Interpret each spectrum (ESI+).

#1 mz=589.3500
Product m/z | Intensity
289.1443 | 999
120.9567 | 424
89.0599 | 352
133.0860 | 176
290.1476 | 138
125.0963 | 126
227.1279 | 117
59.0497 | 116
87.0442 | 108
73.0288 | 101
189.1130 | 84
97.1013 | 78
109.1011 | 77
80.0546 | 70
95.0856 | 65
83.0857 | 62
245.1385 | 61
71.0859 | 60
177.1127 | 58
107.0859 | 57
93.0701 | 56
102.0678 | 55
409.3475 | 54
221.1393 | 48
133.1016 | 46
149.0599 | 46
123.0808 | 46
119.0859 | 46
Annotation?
Low-mass fragments fit 125.0963 C8H13O+, 109.1011 C8H13+, 107.0859 C8H11+, 97.1013 C7H13+, 95.0856 C7H11+, 93.0701 C7H9+, 89.0599 C4H9O2+, 87.0442 C4H7O2+, 83.0857 C6H11+, 73.0288 C3H5O2+, 71.0859 C5H11+, 59.0497 C3H7O+. No formula scored well. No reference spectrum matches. Retention 229 s.

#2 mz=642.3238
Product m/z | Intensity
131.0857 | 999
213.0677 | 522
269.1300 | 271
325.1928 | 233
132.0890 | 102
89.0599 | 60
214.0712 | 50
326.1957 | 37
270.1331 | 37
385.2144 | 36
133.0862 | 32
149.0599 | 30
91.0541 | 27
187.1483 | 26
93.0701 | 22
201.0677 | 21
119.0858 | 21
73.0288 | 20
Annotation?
Low-mass fragments fit 131.0857 C10H11+, 89.0599 C4H9O2+. No formula scored well. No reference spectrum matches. Retention 230 s.

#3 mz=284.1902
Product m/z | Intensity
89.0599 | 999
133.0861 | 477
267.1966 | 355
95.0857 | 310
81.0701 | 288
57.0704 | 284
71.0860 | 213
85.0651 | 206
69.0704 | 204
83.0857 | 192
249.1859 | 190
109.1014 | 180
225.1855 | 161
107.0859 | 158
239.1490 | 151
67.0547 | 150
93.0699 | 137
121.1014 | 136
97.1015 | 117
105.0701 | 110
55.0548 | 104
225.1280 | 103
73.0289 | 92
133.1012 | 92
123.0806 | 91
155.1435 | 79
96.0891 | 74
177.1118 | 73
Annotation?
Low-mass fragments fit 133.1012 C10H13+, 121.1014 C9H13+, 109.1014 C8H13+, 107.0859 C8H11+, 105.0701 C8H9+, 97.1015 C7H13+, 95.0857 C7H11+, 93.0699 C7H9+, 83.0857 C6H11+, 81.0701 C6H9+, 73.0289 C3H5O2+, 71.0860 C5H11+, 69.0704 C5H9+, 67.0547 C5H7+, 57.0704 C4H9+, 55.0548 C4H7+. No formula scored well. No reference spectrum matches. Retention 231 s.

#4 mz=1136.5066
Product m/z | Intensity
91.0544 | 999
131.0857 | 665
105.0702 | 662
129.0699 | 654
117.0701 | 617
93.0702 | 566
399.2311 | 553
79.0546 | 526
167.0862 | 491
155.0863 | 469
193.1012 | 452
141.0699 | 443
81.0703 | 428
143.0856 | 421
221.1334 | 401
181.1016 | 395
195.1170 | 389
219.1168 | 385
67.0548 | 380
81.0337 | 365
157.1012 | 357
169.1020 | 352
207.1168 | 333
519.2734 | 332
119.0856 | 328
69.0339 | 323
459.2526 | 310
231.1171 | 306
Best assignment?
Low-mass fragments fit 169.1020 C13H13+, 157.1012 C12H13+, 155.0863 C12H11+, 143.0856 C11H11+, 141.0699 C11H9+, 131.0857 C10H11+, 129.0699 C10H9+, 119.0856 C9H11+, 117.0701 C9H9+, 105.0702 C8H9+, 93.0702 C7H9+, 91.0544 C7H7+, 81.0703 C6H9+, 81.0337 C5H5O+, 79.0546 C6H7+, 69.0339 C4H5O+, 67.0548 C5H7+. No formula scored well. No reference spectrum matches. Retention 238 s.

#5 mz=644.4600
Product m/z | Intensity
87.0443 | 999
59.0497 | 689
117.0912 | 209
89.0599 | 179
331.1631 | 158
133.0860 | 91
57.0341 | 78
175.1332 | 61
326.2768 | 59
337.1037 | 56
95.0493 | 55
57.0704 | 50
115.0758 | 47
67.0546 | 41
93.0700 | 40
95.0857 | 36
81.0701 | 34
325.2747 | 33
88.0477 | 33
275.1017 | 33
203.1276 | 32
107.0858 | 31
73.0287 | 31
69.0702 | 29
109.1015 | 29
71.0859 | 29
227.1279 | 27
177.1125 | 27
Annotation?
Likely formula C31H62O12 ([M+NH4]+, ion C31H66NO12+). Retention 238 s.
Peaks:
  57.0341: C3H5O+
  57.0704: C4H9+
  59.0497: C3H7O+
  67.0546: C5H7+
  87.0443: C4H7O2+
  89.0599: C4H9O2+
  95.0493: C6H7O+
  115.0758: C6H11O2+
  117.0912: C6H13O2+
  133.0860: C6H13O3+
  175.1332: C9H19O3+
  331.1631: C15H25NO7+•

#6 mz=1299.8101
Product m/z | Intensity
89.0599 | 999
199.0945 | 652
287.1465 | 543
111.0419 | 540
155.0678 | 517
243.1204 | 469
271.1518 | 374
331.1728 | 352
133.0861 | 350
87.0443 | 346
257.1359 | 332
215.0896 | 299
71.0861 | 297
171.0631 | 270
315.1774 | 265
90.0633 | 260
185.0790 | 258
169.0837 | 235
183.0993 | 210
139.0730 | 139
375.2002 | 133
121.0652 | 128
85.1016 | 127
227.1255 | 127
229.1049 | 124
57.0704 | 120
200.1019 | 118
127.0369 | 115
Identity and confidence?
Low-mass fragments fit 133.0861 C6H13O3+, 121.0652 C8H9O+, 89.0599 C4H9O2+, 87.0443 C4H7O2+, 85.1016 C6H13+, 71.0861 C5H11+, 57.0704 C4H9+. No formula scored well. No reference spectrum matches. Retention 258 s.

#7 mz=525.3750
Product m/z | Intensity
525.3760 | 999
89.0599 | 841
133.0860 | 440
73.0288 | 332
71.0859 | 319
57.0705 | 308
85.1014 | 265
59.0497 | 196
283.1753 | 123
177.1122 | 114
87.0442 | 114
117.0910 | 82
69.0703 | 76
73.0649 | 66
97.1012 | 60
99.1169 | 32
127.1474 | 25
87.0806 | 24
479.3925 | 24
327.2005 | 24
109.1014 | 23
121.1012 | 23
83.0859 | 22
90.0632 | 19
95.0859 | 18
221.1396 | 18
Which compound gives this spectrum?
Tentative composition C28H54NaO7+. This ion alone may not settle the call. Retention 322 s.
Peaks:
  57.0705: C4H9+
  59.0497: C3H7O+
  69.0703: C5H9+
  71.0859: C5H11+
  73.0288: C3H5O2+
  73.0649: C4H9O+
  85.1014: C6H13+
  87.0442: C4H7O2+
  97.1012: C7H13+
  117.0910: C6H13O2+
  283.1753: C12H27O7+
  525.3760: precursor

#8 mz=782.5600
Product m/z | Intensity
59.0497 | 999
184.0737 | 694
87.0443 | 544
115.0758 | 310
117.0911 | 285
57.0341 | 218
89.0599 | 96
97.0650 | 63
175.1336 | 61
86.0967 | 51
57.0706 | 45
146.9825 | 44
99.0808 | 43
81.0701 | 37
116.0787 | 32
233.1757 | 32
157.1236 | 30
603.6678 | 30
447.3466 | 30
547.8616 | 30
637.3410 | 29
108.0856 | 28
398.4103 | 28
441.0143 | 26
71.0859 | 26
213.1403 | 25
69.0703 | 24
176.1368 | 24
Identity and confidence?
Low-mass fragments fit 115.0758 C6H11O2+, 97.0650 C6H9O+, 89.0599 C4H9O2+, 87.0443 C4H7O2+, 86.0967 C5H12N+, 59.0497 C3H7O+, 57.0341 C3H5O+. No formula scored well. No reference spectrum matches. Retention 343 s.

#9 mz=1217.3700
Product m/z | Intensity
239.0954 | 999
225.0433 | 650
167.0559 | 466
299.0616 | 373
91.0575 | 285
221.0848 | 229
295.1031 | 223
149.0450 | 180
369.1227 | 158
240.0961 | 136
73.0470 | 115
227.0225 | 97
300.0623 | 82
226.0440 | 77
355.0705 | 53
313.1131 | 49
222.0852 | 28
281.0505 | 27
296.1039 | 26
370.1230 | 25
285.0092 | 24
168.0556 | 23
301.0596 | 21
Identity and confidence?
Reads as siloxane background ion. Retention 392 s.

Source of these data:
Source: Homo sapiens
MS platform: Q Exactive
Material: feces
Method: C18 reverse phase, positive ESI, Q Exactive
Extract: ethanol-water (9:1)
Time: day 6
Repository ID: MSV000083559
